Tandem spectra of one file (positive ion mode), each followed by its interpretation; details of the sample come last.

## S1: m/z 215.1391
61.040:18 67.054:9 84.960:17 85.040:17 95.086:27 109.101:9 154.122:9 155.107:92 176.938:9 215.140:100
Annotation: Tentatively Dethiobiotin, CC1NC(=O)NC1CCCCCC(=O)O (C10H18N2O3, [M+H]+). (p = 0.56). tR 2.3 min.
Peaks: 215.140 = C10H19N2O3+ (precursor); 155.107 = C9H15O2+ (loss of CH4N2O); 154.122 = C9H16NO+ (loss of CH3NO2); 109.101 = C8H13+ (loss of C2H6N2O3); 95.086 = C7H11+ (loss of C3H8N2O3); 85.040 = C3H5N2O+ (loss of C7H14O2); 67.054 = C5H7+ (loss of C5H12N2O3)
Chance of each structure for C10H18N2O3 [M+H]+: Dethiobiotin, CC1NC(=O)NC1CCCCCC(=O)O 56%; none of these 44%

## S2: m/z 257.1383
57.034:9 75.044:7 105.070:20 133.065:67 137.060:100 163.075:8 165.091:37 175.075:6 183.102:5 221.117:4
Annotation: Tentatively 2-[4-(3-Hydroxypropyl)-2-methoxyphenoxy]-1,3-propanediol, COc1cc(CCCO)ccc1OC(CO)CO (C13H20O5, [M+H]+). Class: Phenol ethers. (p = 0.65). tR 2.3 min.
Peaks: 221.117 = C13H17O3+ (loss of 2 H2O); 183.102 = C10H15O3+ (loss of C3H6O2); 175.075 = C11H11O2+ (loss of C2H10O3); 165.091 = C10H13O2+ (loss of C3H8O3); 163.075 = C10H11O2+ (loss of C3H10O3); 137.060 = C8H9O2+ (loss of C5H12O3); 133.065 = C9H9O+ (loss of C4H12O4); 105.070 = C8H9+ (loss of C5H12O5); 75.044 = C3H7O2+ (loss of C10H14O3); 57.034 = C3H5O+
Chance of each structure for C13H20O5 [M+H]+: 2-[4-(3-Hydroxypropyl)-2-methoxyphenoxy]-1,3-propanediol, COc1cc(CCCO)ccc1OC(CO)CO 65%; none of these 35%

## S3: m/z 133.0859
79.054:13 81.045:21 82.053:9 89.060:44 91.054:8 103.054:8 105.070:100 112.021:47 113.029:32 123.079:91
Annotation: Ion formula probably C6H13O3+. Possibly formed in the source. Much of the strong signal is not assigned to this ion. tR 2.3 min.

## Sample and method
Source given for the study: environmental samples
Mass spectrometer: Q Exactive
Method: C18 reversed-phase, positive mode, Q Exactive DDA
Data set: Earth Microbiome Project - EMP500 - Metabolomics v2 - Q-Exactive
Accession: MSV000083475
